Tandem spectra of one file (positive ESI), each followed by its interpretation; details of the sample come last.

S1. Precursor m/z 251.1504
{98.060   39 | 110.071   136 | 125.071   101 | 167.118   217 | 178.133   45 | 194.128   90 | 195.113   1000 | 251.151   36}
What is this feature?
Ion C12H19N4O2+, likely [M+H]+ of C12H18N4O2; structure open. tR 1.3 min.
Assigned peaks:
  251.151: C12H19N4O2+ (precursor)
  195.113: C10H15N2O2+
  194.128: C10H16N3O+
  178.133: C10H16N3+
  167.118: C9H15N2O+
  125.071: C6H9N2O+
  110.071: C5H8N3+
Ranked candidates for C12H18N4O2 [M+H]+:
  Cyclo(histidyl-leucyl), CC(C)CC1NC(=O)C(Cc2cnc[nH]2)NC1=O: 0.37
  none of these: 0.63

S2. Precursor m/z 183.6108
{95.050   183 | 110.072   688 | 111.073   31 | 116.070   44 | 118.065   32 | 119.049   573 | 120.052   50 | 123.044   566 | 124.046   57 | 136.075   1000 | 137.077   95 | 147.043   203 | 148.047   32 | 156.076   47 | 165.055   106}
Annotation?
Formula: undetermined. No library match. tR 1.3 min.

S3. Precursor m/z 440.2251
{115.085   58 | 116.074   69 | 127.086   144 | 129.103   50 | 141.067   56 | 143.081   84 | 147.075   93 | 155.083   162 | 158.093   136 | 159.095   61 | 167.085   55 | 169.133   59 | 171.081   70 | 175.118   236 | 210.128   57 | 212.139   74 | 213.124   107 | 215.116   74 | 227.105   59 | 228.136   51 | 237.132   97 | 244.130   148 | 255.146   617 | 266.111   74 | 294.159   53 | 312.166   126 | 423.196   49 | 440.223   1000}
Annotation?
Ion C18H30N7O6+, likely [M+H]+ of C18H29N7O6; structure open. Likely class: Polypeptides. This scan alone may not settle the call. tR 1.3 min.
Assigned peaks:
  440.223: C18H30N7O6+ (precursor)
  312.166: C13H22N5O4+
  255.146: C11H19N4O3+
  244.130: C10H18N3O4+
  227.105: C11H11N6+
  213.124: C10H17N2O3+
  212.139: C8H16N6O+•
  171.081: C12H11O+
  169.133: C9H17N2O+
  167.085: C13H11+
  158.093: C6H12N3O2+
  155.083: C7H11N2O2+
  143.081: C6H11N2O2+
  141.067: C6H9N2O2+
  129.103: C6H13N2O+
  127.086: C6H11N2O+
Ranked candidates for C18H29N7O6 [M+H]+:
  N=C(N)NCCCC(NC(=O)C1CCCN1C(=O)CNC(=O)C1CCC(=O)N1)C(=O)O (in silico): 0.13
  none of these: 0.87

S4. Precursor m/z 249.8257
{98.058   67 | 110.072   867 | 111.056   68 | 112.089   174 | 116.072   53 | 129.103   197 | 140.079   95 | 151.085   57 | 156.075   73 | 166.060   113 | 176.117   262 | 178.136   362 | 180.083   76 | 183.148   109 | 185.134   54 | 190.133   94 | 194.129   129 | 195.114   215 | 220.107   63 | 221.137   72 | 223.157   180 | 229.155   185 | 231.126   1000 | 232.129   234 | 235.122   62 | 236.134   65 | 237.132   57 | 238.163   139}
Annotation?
Formula: undetermined. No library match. tR 1.3 min.

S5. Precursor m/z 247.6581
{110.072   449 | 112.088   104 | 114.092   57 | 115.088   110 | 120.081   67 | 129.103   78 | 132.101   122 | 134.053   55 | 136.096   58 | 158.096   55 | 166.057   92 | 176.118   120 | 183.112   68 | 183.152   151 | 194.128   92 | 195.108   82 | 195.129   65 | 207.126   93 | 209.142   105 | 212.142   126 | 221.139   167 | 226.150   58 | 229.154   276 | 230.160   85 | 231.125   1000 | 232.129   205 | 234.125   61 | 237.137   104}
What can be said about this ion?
Formula: undetermined. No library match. tR 1.4 min.

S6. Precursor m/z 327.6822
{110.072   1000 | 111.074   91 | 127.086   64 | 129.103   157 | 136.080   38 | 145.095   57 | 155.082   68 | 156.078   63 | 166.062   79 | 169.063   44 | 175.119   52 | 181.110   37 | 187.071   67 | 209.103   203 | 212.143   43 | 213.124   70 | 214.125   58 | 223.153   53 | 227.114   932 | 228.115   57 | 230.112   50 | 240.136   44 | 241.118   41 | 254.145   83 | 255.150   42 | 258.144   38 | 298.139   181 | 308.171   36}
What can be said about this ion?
Low-mass fragments fit 110.072 C5H8N3+. Possible markers: 110.072 (histidine immonium). Formula: undetermined. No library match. tR 1.6 min.

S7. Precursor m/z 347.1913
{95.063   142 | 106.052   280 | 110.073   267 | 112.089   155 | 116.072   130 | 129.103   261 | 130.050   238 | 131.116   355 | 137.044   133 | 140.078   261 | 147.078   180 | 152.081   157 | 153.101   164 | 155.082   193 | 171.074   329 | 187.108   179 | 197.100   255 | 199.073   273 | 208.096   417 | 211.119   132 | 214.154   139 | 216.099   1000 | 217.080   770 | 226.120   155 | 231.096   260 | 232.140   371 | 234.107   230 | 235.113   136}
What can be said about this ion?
Tentative composition C14H27N4O6+. This scan alone may not settle the call. tR 1.6 min.

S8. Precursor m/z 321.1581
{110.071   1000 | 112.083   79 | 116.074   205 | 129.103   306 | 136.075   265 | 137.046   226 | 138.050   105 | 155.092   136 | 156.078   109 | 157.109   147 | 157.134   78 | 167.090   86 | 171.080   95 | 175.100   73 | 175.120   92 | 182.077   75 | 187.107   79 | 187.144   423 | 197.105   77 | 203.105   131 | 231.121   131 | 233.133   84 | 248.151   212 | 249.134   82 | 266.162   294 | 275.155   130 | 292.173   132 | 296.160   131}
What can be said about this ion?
Low-mass fragments fit 157.134 C8H17N2O+, 157.109 C6H13N4O+, 129.103 C6H13N2O+, 110.071 C5H8N3+. Possible markers: 110.071 (histidine immonium). Formula: undetermined. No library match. tR 1.6 min.

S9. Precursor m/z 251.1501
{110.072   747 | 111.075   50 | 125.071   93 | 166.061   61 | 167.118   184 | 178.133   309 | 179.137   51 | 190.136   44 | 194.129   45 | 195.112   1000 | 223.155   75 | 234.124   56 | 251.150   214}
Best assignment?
Ion C12H19N4O2+, likely [M+H]+ of C12H18N4O2; structure open. tR 1.7 min.
Assigned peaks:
  251.150: C12H19N4O2+ (precursor)
  234.124: C12H16N3O2+
  223.155: C11H19N4O+
  195.112: C10H15N2O2+
  194.129: C10H16N3O+
  178.133: C10H16N3+
  167.118: C9H15N2O+
  166.061: C7H8N3O2+
  125.071: C6H9N2O+
  110.072: C5H8N3+
Ranked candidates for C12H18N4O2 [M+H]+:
  Cyclo(histidyl-leucyl), CC(C)CC1NC(=O)C(Cc2cnc[nH]2)NC1=O: 0.37
  none of these: 0.63

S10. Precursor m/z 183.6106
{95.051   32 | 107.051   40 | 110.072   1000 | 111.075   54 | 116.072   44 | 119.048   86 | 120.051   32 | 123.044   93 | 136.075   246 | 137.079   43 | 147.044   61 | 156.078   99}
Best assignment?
Formula: undetermined. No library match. tR 1.7 min.

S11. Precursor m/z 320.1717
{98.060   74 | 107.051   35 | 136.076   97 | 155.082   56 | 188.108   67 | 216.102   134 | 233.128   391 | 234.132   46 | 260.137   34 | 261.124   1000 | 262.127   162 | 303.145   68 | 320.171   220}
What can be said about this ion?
[M+H]+ of C15H21N5O3; a weak lead is N=C(N)NCCCC1NC(=O)C(Cc2ccc(O)cc2)NC1=O or something close to it. tR 1.7 min.
Assigned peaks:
  320.171: C15H22N5O3+ (precursor)
  303.145: C15H19N4O3+
  261.124: C14H17N2O3+
  233.128: C13H17N2O2+
  216.102: C13H14NO2+
  188.108: C12H14NO+
  155.082: C7H11N2O2+
  136.076: C8H10NO+
  98.060: C5H8NO+
Ranked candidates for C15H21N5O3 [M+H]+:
  N=C(N)NCCCC1NC(=O)C(Cc2ccc(O)cc2)NC1=O: 0.67
  none of these: 0.33

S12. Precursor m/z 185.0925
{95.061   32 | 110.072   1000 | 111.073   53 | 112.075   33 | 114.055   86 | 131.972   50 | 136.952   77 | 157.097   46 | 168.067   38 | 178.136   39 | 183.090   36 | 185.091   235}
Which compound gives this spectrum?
Ion C8H13N2O3+, likely [M+H]+ of C8H12N2O3; structure open. This scan alone may not settle the call. tR 1.8 min.
Assigned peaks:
  185.091: C8H13N2O3+ (precursor)
  157.097: C7H13N2O2+
  114.055: C5H8NO2+

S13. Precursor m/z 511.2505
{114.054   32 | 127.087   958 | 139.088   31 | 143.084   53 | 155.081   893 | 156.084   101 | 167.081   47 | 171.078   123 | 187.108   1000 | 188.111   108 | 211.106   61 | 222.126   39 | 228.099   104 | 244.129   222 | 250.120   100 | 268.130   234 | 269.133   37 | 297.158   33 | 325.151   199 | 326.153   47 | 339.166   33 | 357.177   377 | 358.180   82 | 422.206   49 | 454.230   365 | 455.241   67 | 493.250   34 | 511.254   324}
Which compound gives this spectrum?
[M+H]+ of C22H34N6O8; a weak lead is CC(NC(=O)C1CCCN1C(=O)CNC(=O)C1CC(O)CN1C(=O)C1CCCN1C(=O)CN)C(=O)O or something close to it. tR 1.8 min.
Assigned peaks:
  511.254: C22H35N6O8+ (precursor)
  454.230: C20H32N5O7+
  357.177: C15H25N4O6+
  325.151: C14H21N4O5+
  268.130: C12H18N3O4+
  250.120: C12H16N3O3+
  244.129: C10H18N3O4+
  187.108: C8H15N2O3+
  167.081: C8H11N2O2+
  155.081: C7H11N2O2+
  127.087: C6H11N2O+
Ranked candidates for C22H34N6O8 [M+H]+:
  CC(NC(=O)C1CCCN1C(=O)CNC(=O)C1CC(O)CN1C(=O)C1CCCN1C(=O)CN)C(=O)O: 0.57
  none of these: 0.43

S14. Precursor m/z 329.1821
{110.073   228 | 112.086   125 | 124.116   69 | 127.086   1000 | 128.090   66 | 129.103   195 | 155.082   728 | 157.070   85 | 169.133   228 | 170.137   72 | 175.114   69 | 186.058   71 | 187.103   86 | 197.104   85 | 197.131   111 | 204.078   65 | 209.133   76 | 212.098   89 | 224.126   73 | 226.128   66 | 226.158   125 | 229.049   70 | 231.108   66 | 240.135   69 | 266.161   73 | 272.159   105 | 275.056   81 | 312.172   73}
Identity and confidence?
Tentative composition C14H25N4O5+. tR 1.8 min.
Assigned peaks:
  240.135: C11H18N3O3+
  197.104: C8H13N4O2+
  169.133: C9H17N2O+
  155.082: C7H11N2O2+
  129.103: C6H13N2O+
  127.086: C6H11N2O+

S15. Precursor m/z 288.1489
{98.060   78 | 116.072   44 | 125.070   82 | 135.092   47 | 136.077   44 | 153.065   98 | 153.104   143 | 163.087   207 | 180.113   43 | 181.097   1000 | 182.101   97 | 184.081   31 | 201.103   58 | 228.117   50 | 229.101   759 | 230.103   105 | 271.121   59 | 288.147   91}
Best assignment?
Ion C11H22N5O2S+, likely [M+H]+ of C11H21N5O2S; structure open. tR 1.8 min.
Assigned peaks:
  288.147: C11H22N5O2S+ (precursor)
  229.101: C10H17N2O2S+
  228.117: C10H18N3OS+
  181.097: C9H13N2O2+
  180.113: C9H14N3O+
  163.087: C9H11N2O+
  135.092: C8H11N2+
  125.070: C6H9N2O+
  116.072: C5H10NO2+
  98.060: C5H8NO+
Ranked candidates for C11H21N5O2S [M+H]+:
  CSCCC1NC(=O)C(CCCNC(=N)N)NC1=O (in silico): 0.20
  none of these: 0.80

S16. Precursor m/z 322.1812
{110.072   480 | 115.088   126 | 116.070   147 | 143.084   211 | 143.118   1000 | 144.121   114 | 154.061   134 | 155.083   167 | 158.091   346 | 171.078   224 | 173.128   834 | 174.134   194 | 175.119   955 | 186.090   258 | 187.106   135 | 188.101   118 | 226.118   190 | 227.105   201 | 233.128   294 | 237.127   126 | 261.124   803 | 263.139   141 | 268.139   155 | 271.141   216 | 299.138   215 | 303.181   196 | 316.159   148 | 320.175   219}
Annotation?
Low-mass fragments fit 173.128 C8H17N2O2+, 143.118 C7H15N2O+, 116.070 C5H10NO2+. Formula: undetermined. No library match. tR 1.9 min.

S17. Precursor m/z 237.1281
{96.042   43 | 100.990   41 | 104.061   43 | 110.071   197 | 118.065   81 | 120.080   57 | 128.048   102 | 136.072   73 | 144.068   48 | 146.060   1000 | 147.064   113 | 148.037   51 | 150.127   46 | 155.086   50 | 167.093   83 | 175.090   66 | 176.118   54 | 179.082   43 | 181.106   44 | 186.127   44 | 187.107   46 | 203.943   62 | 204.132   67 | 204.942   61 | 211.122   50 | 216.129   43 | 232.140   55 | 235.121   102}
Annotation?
Formula: undetermined. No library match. tR 1.9 min.

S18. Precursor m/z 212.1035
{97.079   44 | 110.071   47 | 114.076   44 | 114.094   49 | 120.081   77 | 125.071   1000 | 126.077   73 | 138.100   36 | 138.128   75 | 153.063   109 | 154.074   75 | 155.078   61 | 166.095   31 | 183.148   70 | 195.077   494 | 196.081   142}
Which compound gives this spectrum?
Ion C9H14N3O3+, likely [M+H]+ of C9H13N3O3; structure open. This scan alone may not settle the call. tR 1.9 min.
Assigned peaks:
  195.077: C9H11N2O3+
  125.071: C6H9N2O+
  120.081: C8H10N+
  110.071: C5H8N3+
Ranked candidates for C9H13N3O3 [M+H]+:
  NC(=O)CC1NC(=O)C2CCCN2C1=O (in silico): 0.06
  2-amino-3-(4,6-dimethyl-2-oxopyrimidin-1-yl)propanoic acid, Cc1cc(C)n(CC(N)C(=O)O)c(=O)n1: 0.04
  none of these: 0.90

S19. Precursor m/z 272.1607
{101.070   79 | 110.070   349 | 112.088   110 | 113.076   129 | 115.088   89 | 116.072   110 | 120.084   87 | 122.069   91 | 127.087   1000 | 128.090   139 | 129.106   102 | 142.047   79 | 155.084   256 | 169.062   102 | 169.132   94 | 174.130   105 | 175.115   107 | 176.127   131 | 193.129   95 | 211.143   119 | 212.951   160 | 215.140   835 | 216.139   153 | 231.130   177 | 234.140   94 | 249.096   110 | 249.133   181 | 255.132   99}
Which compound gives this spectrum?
Ion C12H22N3O4+, likely [M+H]+ of C12H21N3O4; structure open. tR 1.9 min.

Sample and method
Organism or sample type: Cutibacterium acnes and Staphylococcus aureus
Mass spectrometer: maXis
Medium: BHI with XAD16
Extract: methanol-water (4:1)
Method: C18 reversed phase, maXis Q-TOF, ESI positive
Treatment: coculture
Strain: KPA171202 and JE2
Material: culture XAD16 extract
Setting: anaerobic
Dataset: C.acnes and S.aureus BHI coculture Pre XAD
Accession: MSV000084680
